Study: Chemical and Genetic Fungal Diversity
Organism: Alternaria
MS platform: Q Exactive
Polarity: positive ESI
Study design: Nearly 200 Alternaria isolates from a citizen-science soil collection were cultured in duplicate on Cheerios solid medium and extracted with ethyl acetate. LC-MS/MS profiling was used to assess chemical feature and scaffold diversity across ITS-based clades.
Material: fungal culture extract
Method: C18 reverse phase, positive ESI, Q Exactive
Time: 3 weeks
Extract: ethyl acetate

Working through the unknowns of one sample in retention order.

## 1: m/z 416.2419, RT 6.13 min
{m/z 58.0653 | rel 53 | id C3H8N+ / m/z 102.0548 | rel 20 | id C4H8NO2+ / m/z 119.0854 | rel 65 | id C9H11+ / m/z 120.0653 | rel 31 | id C4H10NO3+ / m/z 134.0962 | rel 28 | id C9H12N+ / m/z 143.0811 | rel 15 / m/z 157.1009 | rel 19 | id C12H13+ / m/z 159.1165 | rel 19 | id C12H15+ / m/z 188.0550 | rel 16 | id C7H10NO5+ / m/z 200.0914 | rel 21 | id C9H14NO4+ / m/z 253.1946 | rel 42 | id C19H25+ / m/z 269.1896 | rel 25 | id C19H25O+ / m/z 271.2051 | rel 100 | id C19H27O+ / m/z 272.2086 | rel 28 / m/z 297.1841 | rel 23 | id C20H25O2+ / m/z 312.1699 | rel 24 / m/z 398.2309 | rel 37 | id C24H32NO4+ (loss of H2O) / m/z 416.2410 | rel 31 | id precursor}
-> Ion C24H34NO5+, likely [M+H]+ of C24H33NO5; structure open. A better scan would help confirm this.

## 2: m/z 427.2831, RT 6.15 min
{m/z 81.0697 | rel 7 | id C6H9+ / m/z 85.0646 | rel 6 | id C5H9O+ / m/z 95.0853 | rel 7 | id C7H11+ / m/z 97.0647 | rel 6 | id C6H9O+ / m/z 107.0853 | rel 6 | id C8H11+ / m/z 113.0594 | rel 6 | id C6H9O2+ / m/z 131.0853 | rel 12 | id C10H11+ / m/z 173.0957 | rel 8 | id C12H13O+ / m/z 177.0517 | rel 14 / m/z 267.1738 | rel 23 | id C19H23O+ / m/z 269.1892 | rel 11 | id C19H25O+ / m/z 273.1842 | rel 7 | id C18H25O2+ / m/z 367.2619 | rel 9 | id C25H35O2+ (loss of C2H4O2) / m/z 385.2335 | rel 43 / m/z 386.2371 | rel 19 / m/z 391.2597 | rel 6 / m/z 409.2711 | rel 27 / m/z 427.2821 | rel 100 | id precursor}
-> Ion formula C27H39O4+; adduct and structure open. A better scan would help confirm this.

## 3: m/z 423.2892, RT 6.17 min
{m/z 59.0493 | rel 25 | id C3H7O+ / m/z 81.0697 | rel 14 | id C6H9+ / m/z 83.0853 | rel 17 | id C6H11+ / m/z 95.0853 | rel 16 | id C7H11+ / m/z 99.0803 | rel 17 | id C6H11O+ / m/z 107.0854 | rel 16 | id C8H11+ / m/z 111.0801 | rel 16 | id C7H11O+ / m/z 121.1010 | rel 16 / m/z 123.1166 | rel 11 | id C9H15+ / m/z 139.1114 | rel 11 | id C9H15O+ / m/z 163.1477 | rel 11 | id C12H19+ / m/z 173.0958 | rel 12 | id C12H13O+ / m/z 175.1477 | rel 15 | id C13H19+ / m/z 189.0906 | rel 17 | id C12H13O2+ / m/z 193.0468 | rel 61 / m/z 231.1374 | rel 22 | id C15H19O2+ / m/z 383.2182 | rel 86 / m/z 423.2884 | rel 100 | id precursor}
-> Tentative composition C28H39O3+. A better scan would help confirm this.

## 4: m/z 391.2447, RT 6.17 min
{m/z 57.0700 | rel 6 | id C4H9+ / m/z 71.0854 | rel 8 | id C5H11+ / m/z 123.0549 | rel 4 / m/z 149.0230 | rel 52 | id C8H5O3+ / m/z 150.0264 | rel 2 / m/z 167.0335 | rel 7 | id C8H7O4+ / m/z 391.2447 | rel 100 | id precursor}
-> Ion C21H36NaO5+, likely [M+Na]+ of C21H36O5; structure open. A better scan would help confirm this.

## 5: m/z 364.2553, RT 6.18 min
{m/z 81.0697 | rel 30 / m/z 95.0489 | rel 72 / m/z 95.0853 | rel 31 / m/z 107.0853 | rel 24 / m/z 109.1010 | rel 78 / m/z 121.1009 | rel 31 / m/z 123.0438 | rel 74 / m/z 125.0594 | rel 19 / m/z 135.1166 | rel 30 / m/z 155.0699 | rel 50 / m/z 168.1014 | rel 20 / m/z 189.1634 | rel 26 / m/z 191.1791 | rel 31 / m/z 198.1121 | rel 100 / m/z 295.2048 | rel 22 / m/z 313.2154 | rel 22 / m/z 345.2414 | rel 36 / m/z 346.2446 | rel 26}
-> Ion C22H35O4+, likely [M+H]+ of C22H34O4; structure open. Class: Prenol lipids. What was isolated is the M+1 isotope of that ion.

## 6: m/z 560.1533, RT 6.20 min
{m/z 184.0730 | rel 20 | id C9H12O4+• / m/z 191.0699 | rel 41 | id C11H11O3+ / m/z 219.0648 | rel 12 | id C12H11O4+ / m/z 243.0646 | rel 7 | id C14H11O4+ / m/z 261.0752 | rel 7 | id C14H13O5+ / m/z 270.0755 | rel 6 | id C15H12NO4+ / m/z 271.0833 | rel 8 / m/z 282.0754 | rel 14 | id C16H12NO4+ / m/z 324.0859 | rel 8 | id C18H14NO5+ / m/z 481.1134 | rel 7 | id C25H21O10+ (loss of C5H5N) / m/z 496.1379 | rel 17 | id C29H22NO7+ (loss of CH2O2 + H2O) / m/z 506.1225 | rel 5 | id C30H20NO7+ (loss of 3 H2O) / m/z 509.1096 | rel 13 | id C29H19NO8+• / m/z 524.1329 | rel 32 | id C30H22NO8+ (loss of 2 H2O) / m/z 525.1354 | rel 6 / m/z 542.1436 | rel 91 | id C30H24NO9+ (loss of H2O) / m/z 543.1469 | rel 17 / m/z 560.1534 | rel 100 | id precursor}
-> Tentatively COc1cc(O)c2c(c1)C1=CC3=Nc4cc(C)c(-c5cc(OC)cc(O)c5C(=O)O)cc4OC3(O)CC1(C)OC2=O or a related isomer (C30H25NO10, [M+H]+). Class: Benzoxazines.
Ranked candidates for C30H25NO10 [M+H]+: COc1cc(O)c2c(c1)C1=CC3=Nc4cc(C)c(-c5cc(OC)cc(O)c5C(=O)O)cc4OC3(O)CC1(C)OC2=O 0.41; none of these 0.59

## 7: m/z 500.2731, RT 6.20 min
{m/z 67.0542 | rel 6 | id C5H7+ / m/z 69.0698 | rel 4 | id C5H9+ / m/z 81.0698 | rel 9 | id C6H9+ / m/z 93.0697 | rel 4 | id C7H9+ / m/z 95.0853 | rel 8 | id C7H11+ / m/z 109.1012 | rel 4 | id C8H13+ / m/z 120.9659 | rel 26 / m/z 164.0079 | rel 10 | id C2H8NNaO4P+ / m/z 176.9919 | rel 4 | id C3H7NaO5P+ / m/z 195.0026 | rel 24 | id C3H9NaO6P+ / m/z 337.2729 | rel 26 | id C21H37O3+ / m/z 359.2540 | rel 5 | id C21H36NaO3+ / m/z 439.2211 | rel 23 | id C21H37NaO6P+ (loss of C2H7NO) / m/z 457.2315 | rel 100 | id C21H39NaO7P+ (loss of C2H5N) / m/z 458.2355 | rel 12 / m/z 500.2717 | rel 41 | id precursor}
-> Tentatively the lipid LPE 18:2 (C23H44NO7P, [M+Na]+).

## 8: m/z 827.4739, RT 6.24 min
{m/z 95.0101 | rel 3 | id C3H4NaO2+ / m/z 96.0179 | rel 5 / m/z 113.0206 | rel 7 | id C3H6NaO3+ / m/z 127.0362 | rel 4 | id C4H8NaO3+ / m/z 157.0468 | rel 4 | id C5H10NaO4+ / m/z 169.0467 | rel 17 | id C6H10NaO4+ / m/z 185.0416 | rel 5 | id C6H10NaO5+ / m/z 186.0495 | rel 11 / m/z 201.0365 | rel 10 | id C6H10NaO6+ / m/z 203.0520 | rel 4 | id C6H12NaO6+ / m/z 300.1170 | rel 39 / m/z 301.1241 | rel 14 | id C12H22NaO7+ / m/z 399.1978 | rel 5 | id C18H32NaO8+ / m/z 451.2654 | rel 9 | id C23H40NaO7+ / m/z 549.3395 | rel 6 / m/z 649.4265 | rel 24 | id C35H62NaO9+ / m/z 650.4303 | rel 6 / m/z 827.4733 | rel 100 | id precursor}
-> Ion C41H72NaO15+, likely [M+Na]+ of C41H72O15; structure open. Class: Prenol lipids.
Ranked candidates for C41H72O15 [M+Na]+: CCC(C)CC(C)C=C(C)C(OC1OC(CO)C(O)C(O)C1O)C(C)C=C(C)C(O)C(C)C=C(C)C(O)C(C)C=C(C)C(=O)OC(C(O)CO)C(O)C(O)CO 0.04; CCC(C)CC(C)C=C(C)C(OC1OC(CO)C(O)C(O)C1O)C(C)C=C(C)C(O)C(C)C=C(C)C(O)C(C)C=C(C)C(=O)OC(CO)C(O)C(O)C(O)CO 0.04; CCC(C)CC(C)C=C(C)C(OC1OC(CO)C(O)C(O)C1O)C(C)C=C(C)C(O)C(C)C=C(C)C(O)C(C)C=C(C)C(=O)OCC(O)C(O)C(O)C(O)CO 0.04; none of these 0.88
